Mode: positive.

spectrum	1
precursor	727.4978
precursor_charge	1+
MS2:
57.0701,412 (C4H9+)
59.0494,432 (C3H7O+)
67.0543,403 (C5H7+)
71.0855,485 (C5H11+)
81.0699,365 (C6H9+)
89.0597,434
95.0854,371 (C7H11+)
97.1010,458 (C7H13+)
125.0960,435 (C8H13O+)
163.1115,547 (C11H15O+)
189.1125,522 (C9H17O4+)
227.1275,999 (C12H19O4+)
265.1421,481
311.2938,315 (C20H39O2+)
END
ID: Ion formula probably C40H71O11+. Observed at 529 s.

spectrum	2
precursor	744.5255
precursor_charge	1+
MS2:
59.0494,534 (C3H7O+)
71.0854,393 (C5H11+)
81.0698,384 (C6H9+)
95.0854,394 (C7H11+)
97.1012,433 (C7H13+)
109.1012,399 (C8H13+)
125.0961,571 (C8H13O+)
135.1165,377 (C10H15+)
163.1111,615 (C11H15O+)
189.1116,454 (C9H17O4+)
227.1275,999 (C12H19O4+)
435.2354,372
483.3691,450 (C28H51O6+)
744.5150,535
END
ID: Ion formula probably C40H74NO11+. Observed at 530 s.

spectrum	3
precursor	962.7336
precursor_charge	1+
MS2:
97.1011,34
99.0804,35
100.0755,35
101.0960,93 (C6H13O+)
115.0753,44 (C6H11O2+)
115.1116,713 (C7H15O+)
117.0908,336 (C6H13O2+)
156.1380,52 (C9H18NO+)
173.1534,999 (C10H21O2+)
174.1568,34
175.1328,86 (C9H19O3+)
231.1953,126 (C13H27O3+)
233.1743,45 (C12H25O4+)
311.2938,134 (C20H39O2+)
END
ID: Ion formula probably C49H104NO16+. Observed at 530 s.
Possible structures for C49H100O16 [M+NH4]+ (probability): CCCCOCC(C)OCC(C)OCC(C)OCC(C)OCC(C)OCC(C)OCC(C)OCC(C)OCC(C)OCC(C)OCC(C)OCC(C)OCC(C)OCC(C)OCC(C)O (in silico): 13%; other: 87%

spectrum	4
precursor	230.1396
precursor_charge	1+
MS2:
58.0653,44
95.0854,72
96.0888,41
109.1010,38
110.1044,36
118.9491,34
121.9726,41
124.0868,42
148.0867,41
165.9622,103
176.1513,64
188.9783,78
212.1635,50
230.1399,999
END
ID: The ion is C12H16N5+. A better scan would help confirm this. Observed at 530 s.

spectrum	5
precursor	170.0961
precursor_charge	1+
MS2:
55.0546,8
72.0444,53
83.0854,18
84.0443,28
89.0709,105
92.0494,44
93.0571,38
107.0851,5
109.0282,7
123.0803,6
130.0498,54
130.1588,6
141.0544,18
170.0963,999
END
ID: The ion is C12H12N+. Observed at 533 s.

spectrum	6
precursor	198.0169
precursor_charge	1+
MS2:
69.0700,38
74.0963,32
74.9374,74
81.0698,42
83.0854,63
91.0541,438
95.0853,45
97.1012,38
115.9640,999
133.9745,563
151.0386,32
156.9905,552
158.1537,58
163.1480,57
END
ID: Formula: undetermined. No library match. Observed at 533 s.

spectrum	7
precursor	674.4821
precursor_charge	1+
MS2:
83.0854,498 (C6H11+)
97.1011,334 (C7H13+)
111.0803,292 (C7H11O+)
125.0959,472 (C8H13O+)
157.0857,178 (C8H13O3+)
175.0962,528 (C8H15O4+)
189.1119,549 (C9H17O4+)
213.1118,950 (C11H17O4+)
227.1274,999 (C12H19O4+)
383.2057,758
401.2163,606 (C20H33O8+)
469.3513,337 (C27H49O6+)
483.3674,381 (C28H51O6+ (loss of C8H17NO4))
639.4454,391 (C36H63O9+ (loss of H2O + NH3))
END
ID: Ion formula probably C36H68NO10+. Observed at 534 s.

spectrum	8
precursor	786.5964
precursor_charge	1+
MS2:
57.0701,38
59.0494,55 (C3H7O+)
71.0856,41 (C5H11+)
81.0698,21
85.1011,25
87.0439,30
89.0595,185 (C4H9O2+)
95.0854,23
133.0858,120 (C6H13O3+)
177.1123,41 (C8H17O4+)
184.0731,40
311.2939,999 (C20H39O2+)
312.2975,138
END
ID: Tentatively CCCCCCCCCCCCCCCCCC(=O)OCCOCCOCCOCCOCCOCCOCCOCCOCCOCCOCCO or a related isomer (C40H80O13, [M+NH4]+). Class: Fatty Acyls. Observed at 535 s.
Possible structures for C40H80O13 [M+NH4]+ (probability): CCCCCCCCCCCCCCCCCC(=O)OCCOCCOCCOCCOCCOCCOCCOCCOCCOCCOCCO: 67%; other: 33%

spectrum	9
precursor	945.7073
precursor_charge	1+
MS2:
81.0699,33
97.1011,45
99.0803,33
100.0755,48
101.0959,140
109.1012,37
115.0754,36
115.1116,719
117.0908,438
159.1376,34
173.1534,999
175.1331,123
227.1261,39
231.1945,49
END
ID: By mass alone: 173.1534 C10H21O2+, 117.0908 C6H13O2+, 115.1116 C7H15O+, 101.0959 C6H13O+. Formula: undetermined. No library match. Observed at 535 s.

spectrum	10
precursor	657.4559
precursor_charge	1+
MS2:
83.0854,640 (C6H11+)
97.1011,437 (C7H13+)
111.0803,344 (C7H11O+)
125.0960,569 (C8H13O+)
157.0858,256 (C8H13O3+)
175.0963,635 (C8H15O4+)
189.1120,617 (C9H17O4+)
213.1118,906 (C11H17O4+)
227.1274,999 (C12H19O4+)
383.2058,852 (C20H31O7+)
401.2165,698 (C20H33O8+)
469.3520,350 (C27H49O6+ (loss of C9H16O4))
483.3672,414 (C28H51O6+ (loss of C8H14O4))
639.4458,476 (C36H63O9+ (loss of H2O))
END
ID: Ion formula probably C36H65O10+. Observed at 535 s.

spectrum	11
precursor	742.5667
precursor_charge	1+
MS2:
57.0702,24
71.0854,27
89.0596,172 (C4H9O2+)
133.0858,92 (C6H13O3+)
177.1119,33
311.2939,999 (C20H39O2+)
312.2974,132
END
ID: Tentatively CCCCCCCCCCCCCCCCCC(=O)OCCOCCOCCOCCOCCOCCOCCOCCOCCOCCO or a related isomer (C38H76O12, [M+NH4]+). Class: Fatty Acyls. Observed at 535 s.
Possible structures for C38H76O12 [M+NH4]+ (probability): CCCCCCCCCCCCCCCCCC(=O)OCCOCCOCCOCCOCCOCCOCCOCCOCCOCCO: 68%; other: 32%

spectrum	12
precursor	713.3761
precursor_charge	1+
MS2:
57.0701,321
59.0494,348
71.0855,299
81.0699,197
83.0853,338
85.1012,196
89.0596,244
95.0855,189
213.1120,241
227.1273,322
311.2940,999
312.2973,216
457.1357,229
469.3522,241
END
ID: By mass alone: 95.0855 C7H11+, 89.0596 C4H9O2+, 85.1012 C6H13+, 83.0853 C6H11+, 81.0699 C6H9+, 71.0855 C5H11+, 59.0494 C3H7O+, 57.0701 C4H9+. Formula: undetermined. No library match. Observed at 535 s.

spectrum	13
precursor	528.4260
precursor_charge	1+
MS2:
57.0701,366 (C4H9+)
59.0494,370 (C3H7O+)
71.0855,369 (C5H11+)
81.0700,208 (C6H9+)
85.1009,182 (C6H13+)
89.0596,388
95.0855,165 (C7H11+)
133.0855,188
133.1010,999 (C10H13+)
134.1043,405
163.1119,156 (C11H15O+)
209.1175,352 (C12H17O3+)
465.3552,427
528.4257,318 (C30H58NO6+ (precursor))
END
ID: Likely formula C30H54O6 ([M+NH4]+, ion C30H58NO6+). Observed at 536 s.

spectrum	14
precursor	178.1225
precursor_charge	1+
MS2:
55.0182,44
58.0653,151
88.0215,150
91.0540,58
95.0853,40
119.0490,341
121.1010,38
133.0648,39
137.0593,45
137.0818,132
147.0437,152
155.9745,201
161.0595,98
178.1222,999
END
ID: The ion is C11H16NO+. Observed at 536 s.

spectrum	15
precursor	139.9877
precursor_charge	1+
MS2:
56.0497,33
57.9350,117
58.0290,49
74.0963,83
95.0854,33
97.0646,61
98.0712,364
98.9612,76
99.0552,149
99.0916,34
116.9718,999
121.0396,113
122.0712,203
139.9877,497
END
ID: Likely nickel adduct ion: NiC4H6N2+. Observed at 537 s.

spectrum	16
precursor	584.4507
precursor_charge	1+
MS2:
57.0337,286 (C3H5O+)
57.0701,701 (C4H9+)
59.0493,950 (C3H7O+)
71.0855,999 (C5H11+)
81.0698,372 (C6H9+)
83.0853,180 (C6H11+)
85.1010,643 (C6H13+)
89.0596,770
95.0854,302 (C7H11+)
111.0798,277 (C7H11O+)
117.0910,357 (C6H13O2+)
133.1010,293 (C10H13+)
319.1350,468
425.3405,468
END
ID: Likely formula C33H58O7 ([M+NH4]+, ion C33H62NO7+). A better scan would help confirm this. Observed at 537 s.

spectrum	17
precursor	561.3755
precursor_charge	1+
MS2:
57.0337,24 (C3H5O+)
57.0700,11 (C4H9+)
59.0493,26 (C3H7O+)
81.0697,10 (C6H9+)
235.1297,9 (C12H20NaO3+)
249.1095,120 (C12H18NaO4+)
250.1117,10
305.1361,42 (C15H22NaO5+)
313.2720,10
561.3745,999 (C31H54NaO7+ (precursor))
END
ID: Likely formula C31H54O7 ([M+Na]+, ion C31H54NaO7+). Another ion of the same compound would help confirm this. Observed at 538 s.

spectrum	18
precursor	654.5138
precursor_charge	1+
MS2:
57.0702,20
71.0854,22
89.0596,108
133.0858,70
311.2940,999 (C20H39O2+)
312.2975,112
END
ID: [M+NH4]+ of C34H68O10; probably CCCCCCCCCCCCCCCCCC(=O)OCCOCCOCCOCCOCCOCCOCCOCCO or a near isomer. Class: Fatty Acyls. Observed at 539 s.
Possible structures for C34H68O10 [M+NH4]+ (probability): CCCCCCCCCCCCCCCCCC(=O)OCCOCCOCCOCCOCCOCCOCCOCCO: 74%; other: 26%

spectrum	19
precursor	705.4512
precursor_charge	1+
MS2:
57.0337,41 (C3H5O+)
57.0702,57 (C4H9+)
59.0494,146 (C3H7O+)
71.0855,43 (C5H11+)
83.0854,49 (C6H11+)
89.0596,70
95.0853,45 (C7H11+)
97.1008,42 (C7H13+)
125.0960,67 (C8H13O+)
189.1118,52 (C9H17O4+)
211.0936,52 (C9H16NaO4+)
227.1273,60 (C12H19O4+)
517.3521,75 (C31H49O6+ (loss of C7H17NaO4))
705.4563,999 (C38H66NaO10+ (precursor))
END
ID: Ion formula probably C38H66NaO10+. Observed at 539 s.

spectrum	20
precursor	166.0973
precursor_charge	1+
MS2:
59.0606,67 (C2H7N2+ (loss of C6H5NO))
83.0603,187 (C4H7N2+ (loss of C4H5NO))
84.0444,57 (C4H6NO+ (loss of C4H6N2))
107.0602,73 (C6H7N2+ (loss of C2H5NO))
107.0854,52
124.0868,999 (C6H10N3+ (loss of C2H2O))
125.0710,89 (C6H9N2O+ (loss of C2H3N))
125.0820,335
125.0902,63
125.9722,63
142.9667,186
148.0866,166 (C8H10N3+ (loss of H2O))
149.0707,44 (C8H9N2O+ (loss of NH3))
166.0971,546 (C8H12N3O+ (precursor))
END
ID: Likely formula C8H11N3O ([M+H]+, ion C8H12N3O+). Observed at 539 s.
Possible structures for C8H11N3O [M+H]+ (probability): N-(2,5-dimethylpyrimidin-4-yl)acetamide, CC(=O)Nc1nc(C)ncc1C (in silico): 9%; CC(=O)Nc1cnc(C)nc1C (in silico): 4%; CC(=O)Nc1nc(C)cnc1C (in silico): 4%; other: 83%

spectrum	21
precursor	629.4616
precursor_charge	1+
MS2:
57.0701,397 (C4H9+)
83.0855,999 (C6H11+)
97.1011,585 (C7H13+)
111.0804,595 (C7H11O+)
125.0960,649 (C8H13O+)
175.0964,885 (C8H15O4+)
189.1120,550 (C9H17O4+)
213.1119,632 (C11H17O4+)
227.1276,491 (C12H19O4+)
313.2732,572 (C19H37O3+)
355.2108,863 (C19H31O6+)
373.2219,690 (C19H33O7+)
483.3672,386 (C28H51O6+ (loss of C7H14O3))
611.4504,660 (C35H63O8+ (loss of H2O))
END
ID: Ion formula probably C35H65O9+. Observed at 539 s.

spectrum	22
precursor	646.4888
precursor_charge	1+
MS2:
83.0854,999 (C6H11+)
97.1011,488 (C7H13+)
111.0802,447 (C7H11O+)
125.0960,696 (C8H13O+)
175.0964,793 (C8H15O4+)
189.1121,608 (C9H17O4+)
213.1119,672 (C11H17O4+)
227.1275,617 (C12H19O4+)
313.2731,634 (C19H37O3+)
355.2112,971 (C19H31O6+)
373.2213,997 (C19H33O7+)
469.3517,382 (C27H49O6+ (loss of C8H19NO3))
483.3673,453 (C28H51O6+ (loss of C7H17NO3))
611.4509,772 (C35H63O8+ (loss of H2O + NH3))
END
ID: Ion formula probably C35H68NO9+. Observed at 540 s.

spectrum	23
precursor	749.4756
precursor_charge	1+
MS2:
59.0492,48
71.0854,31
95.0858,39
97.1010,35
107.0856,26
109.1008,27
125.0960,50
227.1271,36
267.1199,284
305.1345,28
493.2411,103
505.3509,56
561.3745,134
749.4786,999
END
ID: By mass alone: 125.0960 C8H13O+, 109.1008 C8H13+, 107.0856 C8H11+, 97.1010 C7H13+, 95.0858 C7H11+, 71.0854 C5H11+, 59.0492 C3H7O+. Formula: undetermined. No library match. Observed at 540 s.

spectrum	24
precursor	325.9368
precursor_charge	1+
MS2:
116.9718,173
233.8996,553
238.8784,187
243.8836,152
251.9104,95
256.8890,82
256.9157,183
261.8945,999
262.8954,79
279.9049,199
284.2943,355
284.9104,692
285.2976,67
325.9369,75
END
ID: Likely inorganic or metal-containing ion. Observed at 540 s.

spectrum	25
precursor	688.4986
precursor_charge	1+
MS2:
57.0701,86 (C4H9+)
71.0855,84 (C5H11+)
83.0855,121 (C6H11+)
97.1011,358 (C7H13+)
107.0855,88 (C8H11+)
125.0960,547 (C8H13O+)
171.1013,97 (C9H15O3+)
189.1120,603 (C9H17O4+)
227.1276,999 (C12H19O4+)
245.1380,84 (C12H21O5+)
397.2215,447
415.2322,293 (C21H35O8+)
483.3676,395 (C28H51O6+)
653.4614,222 (C37H65O9+ (loss of H2O + NH3))
END
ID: Ion formula probably C37H70NO10+. Observed at 541 s.

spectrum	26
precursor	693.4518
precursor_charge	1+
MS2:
57.0701,17 (C4H9+)
59.0494,28 (C3H7O+)
71.0855,18 (C5H11+)
83.0854,17 (C6H11+)
97.1011,42 (C7H13+)
125.0960,52 (C8H13O+)
189.1120,44 (C9H17O4+)
211.0939,142 (C9H16NaO4+)
227.1275,75 (C12H19O4+)
437.2139,87 (C21H34NaO8+)
483.3678,20 (C28H51O6+)
505.3492,165 (C28H50NaO6+ (loss of C9H16O4))
506.3521,31
693.4530,999 (C37H66NaO10+ (precursor))
END
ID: Ion formula probably C37H66NaO10+. Observed at 541 s.

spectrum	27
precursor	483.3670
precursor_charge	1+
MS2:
55.0545,56 (C4H7+)
57.0701,115 (C4H9+)
71.0855,98 (C5H11+)
81.0699,76 (C6H9+)
83.0855,95 (C6H11+)
85.1011,61 (C6H13+)
95.0854,85 (C7H11+)
97.1011,227 (C7H13+)
107.0854,44 (C8H11+)
109.1012,50 (C8H13+)
125.0960,243 (C8H13O+)
189.1120,178 (C9H17O4+)
227.1274,63 (C12H19O4+)
483.3660,999 (C28H51O6+ (precursor))
END
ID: Ion formula probably C28H51O6+. Another ion of the same compound would help confirm this. Observed at 542 s.

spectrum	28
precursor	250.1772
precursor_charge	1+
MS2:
57.0702,26 (C4H9+ (loss of C9H16NNaO2))
59.0494,215 (C3H7O+ (loss of C10H18NNaO))
81.0703,45 (C6H9+ (loss of C7H16NNaO2))
95.0855,75 (C7H11+ (loss of C6H14NNaO2))
97.0648,31 (C6H9O+ (loss of C7H16NNaO))
109.1011,30 (C8H13+ (loss of C5H12NNaO2))
121.1012,29 (C9H13+ (loss of C4H12NNaO2))
124.0870,29
125.0904,69
151.1124,24 (C10H15O+ (loss of C3H10NNaO))
191.1070,48
193.1222,49
233.1538,24
250.1787,999 (C13H25NNaO2+ (precursor))
END
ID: Tentatively 13-aminotridec-8-enoic acid, NCCCCC=CCCCCCCC(=O)O or a related isomer (C13H25NO2, [M+Na]+). Class: Fatty Acyls. Another ion of the same compound would help confirm this. Observed at 543 s.

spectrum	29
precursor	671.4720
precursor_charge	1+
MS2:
57.0701,95 (C4H9+)
67.0543,94 (C5H7+)
83.0854,150 (C6H11+)
97.1011,435 (C7H13+)
107.0854,121 (C8H11+)
125.0960,673 (C8H13O+)
171.1014,96 (C9H15O3+)
189.1120,731 (C9H17O4+)
227.1275,999 (C12H19O4+)
245.1381,97 (C12H21O5+)
397.2217,489 (C21H33O7+)
415.2324,317 (C21H35O8+)
483.3675,359 (C28H51O6+ (loss of C9H16O4))
653.4611,203 (C37H65O9+ (loss of H2O))
END
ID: Ion formula probably C37H67O10+. Observed at 543 s.

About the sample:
Source given for the study: built environment
Acquired on: Q Exactive
Study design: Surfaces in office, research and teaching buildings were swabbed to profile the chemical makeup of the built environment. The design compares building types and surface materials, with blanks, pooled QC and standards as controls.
Material: cloth surface swab
Surface location: floor_addIfOfficeOrLab
Setting: office building
Method: C18 positive ESI Q Exactive Plus
Extract: 50% ethanol
Project: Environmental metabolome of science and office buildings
